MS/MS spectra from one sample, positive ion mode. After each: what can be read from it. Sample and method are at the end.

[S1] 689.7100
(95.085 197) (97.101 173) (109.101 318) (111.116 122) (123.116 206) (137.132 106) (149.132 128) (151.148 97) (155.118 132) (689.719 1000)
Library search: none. No formula scored well. Fragments with one fitting formula: 151.148 C11H19+, 149.132 C11H17+, 137.132 C10H17+, 123.116 C9H15+, 111.116 C8H15+, 109.101 C8H13+, 97.101 C7H13+, 95.085 C7H11+. Elutes at 69.1 min.

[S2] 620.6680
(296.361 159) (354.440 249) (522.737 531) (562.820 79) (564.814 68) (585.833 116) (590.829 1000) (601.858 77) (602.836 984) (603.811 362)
Composition C42H86NO+; not identified further. This scan alone may not settle the call. Elutes at 69.1 min.

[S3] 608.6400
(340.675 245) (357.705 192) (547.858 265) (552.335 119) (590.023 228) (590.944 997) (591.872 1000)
Reads as inorganic or metal-containing ion. This scan alone may not settle the call. Elutes at 69.1 min.

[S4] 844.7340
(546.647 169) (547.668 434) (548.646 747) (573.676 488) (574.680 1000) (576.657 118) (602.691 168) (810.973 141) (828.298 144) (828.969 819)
Ion formula probably C53H98NO6+. Elutes at 69.3 min.

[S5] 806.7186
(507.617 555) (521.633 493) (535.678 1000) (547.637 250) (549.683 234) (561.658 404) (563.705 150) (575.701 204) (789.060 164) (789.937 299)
Composition C50H96NO6+; not identified further. This scan alone may not settle the call. Elutes at 69.5 min.

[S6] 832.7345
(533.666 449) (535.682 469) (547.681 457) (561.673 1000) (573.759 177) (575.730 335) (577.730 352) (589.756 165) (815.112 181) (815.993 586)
Composition C52H98NO6+; not identified further. This scan alone may not settle the call. Elutes at 69.6 min.

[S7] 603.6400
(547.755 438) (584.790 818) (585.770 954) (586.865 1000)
Ion formula probably C42H83O+. This scan alone may not settle the call. Elutes at 69.7 min.

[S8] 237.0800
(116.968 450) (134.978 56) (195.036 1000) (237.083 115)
Likely calcium adduct ion: CaC8H21O3S+. Elutes at 69.7 min.

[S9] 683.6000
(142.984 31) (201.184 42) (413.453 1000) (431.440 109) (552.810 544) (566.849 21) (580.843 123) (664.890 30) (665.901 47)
Ion formula probably C42H83O4S+. This scan alone may not settle the call. Elutes at 69.7 min.

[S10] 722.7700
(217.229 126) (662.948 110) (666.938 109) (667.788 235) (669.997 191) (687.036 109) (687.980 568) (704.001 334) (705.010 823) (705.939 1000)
Ion formula probably C48H100NO2+. This scan alone may not settle the call. Elutes at 69.8 min.

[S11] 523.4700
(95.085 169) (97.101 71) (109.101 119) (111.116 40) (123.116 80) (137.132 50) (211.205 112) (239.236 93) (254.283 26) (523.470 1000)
Ion formula probably C33H63O4+. Elutes at 69.8 min.
Peak formulas, by exact mass: 523.470 = C33H63O4+ (precursor) | 239.236 = C16H31O+ | 211.205 = C14H27O+ | 137.132 = C10H17+ | 123.116 = C9H15+ | 111.116 = C8H15+ | 109.101 = C8H13+ | 97.101 = C7H13+ | 95.085 = C7H11+

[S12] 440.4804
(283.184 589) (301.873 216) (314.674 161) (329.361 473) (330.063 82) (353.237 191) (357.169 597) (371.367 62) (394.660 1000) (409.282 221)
Composition C29H62NO+; not identified further. This scan alone may not settle the call. Some main peaks are unassigned, so the spectrum may be mixed. Elutes at 69.8 min.

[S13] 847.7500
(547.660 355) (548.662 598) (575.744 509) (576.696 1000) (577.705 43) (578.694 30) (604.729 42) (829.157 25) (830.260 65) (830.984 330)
Ion formula probably C53H100NO6+. What was isolated is the M+1 isotope of that ion. Elutes at 69.9 min.

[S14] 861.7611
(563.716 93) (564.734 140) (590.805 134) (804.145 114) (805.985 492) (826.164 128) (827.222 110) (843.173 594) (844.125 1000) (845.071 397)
Ion formula probably C53H101N2O6+. Another ion of the same compound would help confirm this. Elutes at 69.9 min.

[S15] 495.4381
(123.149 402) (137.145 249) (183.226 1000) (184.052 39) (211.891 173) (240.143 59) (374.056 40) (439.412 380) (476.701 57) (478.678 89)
Composition C31H59O4+; not identified further. This scan alone may not settle the call. Elutes at 69.9 min.

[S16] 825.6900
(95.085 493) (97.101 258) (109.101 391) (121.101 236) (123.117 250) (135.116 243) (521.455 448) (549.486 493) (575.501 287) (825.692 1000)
Likely formula C51H94O6 ([M+Na]+, ion C51H94NaO6+). Class: Glycerolipids. Elutes at 69.9 min.
Peak formulas, by exact mass: 825.692 = C51H94NaO6+ (precursor) | 135.116 = C10H15+ | 123.117 = C9H15+ | 121.101 = C9H13+ | 109.101 = C8H13+ | 97.101 = C7H13+ | 95.085 = C7H11+

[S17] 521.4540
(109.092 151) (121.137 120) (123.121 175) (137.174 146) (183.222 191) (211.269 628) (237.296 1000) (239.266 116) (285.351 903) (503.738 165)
Composition C33H61O4+; not identified further. This scan alone may not settle the call. Elutes at 69.9 min.

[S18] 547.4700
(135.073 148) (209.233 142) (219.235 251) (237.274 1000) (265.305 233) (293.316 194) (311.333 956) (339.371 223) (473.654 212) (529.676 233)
Composition C35H63O4+; not identified further. This scan alone may not settle the call. Elutes at 70.0 min.

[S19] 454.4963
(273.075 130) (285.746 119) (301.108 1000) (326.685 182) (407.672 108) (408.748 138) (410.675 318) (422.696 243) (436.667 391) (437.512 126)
Ion formula probably C30H64NO+. Elutes at 70.0 min.

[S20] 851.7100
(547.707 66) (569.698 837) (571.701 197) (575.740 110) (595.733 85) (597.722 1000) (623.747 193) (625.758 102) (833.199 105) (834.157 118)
Composition C53H96NaO6+; not identified further. This scan alone may not settle the call. Elutes at 70.0 min.

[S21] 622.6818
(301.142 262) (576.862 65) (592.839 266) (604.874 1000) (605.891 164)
Reads as inorganic or metal-containing ion. Elutes at 70.0 min.

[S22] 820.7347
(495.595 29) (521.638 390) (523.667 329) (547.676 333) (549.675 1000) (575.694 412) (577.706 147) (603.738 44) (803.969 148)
Composition C51H98NO6+; not identified further. This scan alone may not settle the call. Elutes at 70.1 min.

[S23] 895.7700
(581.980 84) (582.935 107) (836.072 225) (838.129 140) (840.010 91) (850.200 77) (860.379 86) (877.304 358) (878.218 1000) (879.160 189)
Ion formula probably C56H104NaO6+. Another ion of the same compound would help confirm this. Elutes at 70.1 min.

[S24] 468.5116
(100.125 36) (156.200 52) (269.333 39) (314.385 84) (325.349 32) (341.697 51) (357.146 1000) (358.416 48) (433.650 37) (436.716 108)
Composition C31H66NO+; not identified further. This scan alone may not settle the call. Elutes at 70.2 min.

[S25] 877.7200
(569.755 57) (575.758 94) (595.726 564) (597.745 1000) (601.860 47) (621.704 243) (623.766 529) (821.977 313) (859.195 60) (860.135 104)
Composition C55H98NaO6+; not identified further. This scan alone may not settle the call. Elutes at 70.2 min.

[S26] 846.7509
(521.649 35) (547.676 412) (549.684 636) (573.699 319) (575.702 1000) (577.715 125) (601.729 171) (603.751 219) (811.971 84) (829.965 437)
Ion formula probably C53H100NO6+. Elutes at 70.3 min.

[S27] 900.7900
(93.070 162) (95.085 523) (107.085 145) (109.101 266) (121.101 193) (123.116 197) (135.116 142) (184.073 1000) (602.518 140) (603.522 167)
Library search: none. No formula scored well. Fragments with one fitting formula: 135.116 C10H15+, 123.116 C9H15+, 121.101 C9H13+, 109.101 C8H13+, 107.085 C8H11+, 95.085 C7H11+, 93.070 C7H9+. Elutes at 70.3 min.

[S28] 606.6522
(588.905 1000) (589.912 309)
Reads as inorganic or metal-containing ion. This scan alone may not settle the call. Elutes at 70.3 min.

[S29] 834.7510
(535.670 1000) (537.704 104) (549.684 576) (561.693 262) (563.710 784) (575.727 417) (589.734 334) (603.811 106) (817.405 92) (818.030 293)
Ion formula probably C52H100NO6+. Elutes at 70.3 min.

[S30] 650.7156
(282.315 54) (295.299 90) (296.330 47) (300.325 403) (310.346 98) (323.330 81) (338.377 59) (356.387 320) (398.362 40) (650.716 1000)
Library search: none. Tentative formulas, best first: C44H92NO+ 0.49. Elutes at 70.4 min.

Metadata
Species: Homo sapiens
Acquired on: LTQ Orbitrap Velos
Material: primary human airway epithelial cells
Method: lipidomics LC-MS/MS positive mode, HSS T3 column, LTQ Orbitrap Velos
Treatment: icMERS-CoV infection
Time: 24 h
Dataset: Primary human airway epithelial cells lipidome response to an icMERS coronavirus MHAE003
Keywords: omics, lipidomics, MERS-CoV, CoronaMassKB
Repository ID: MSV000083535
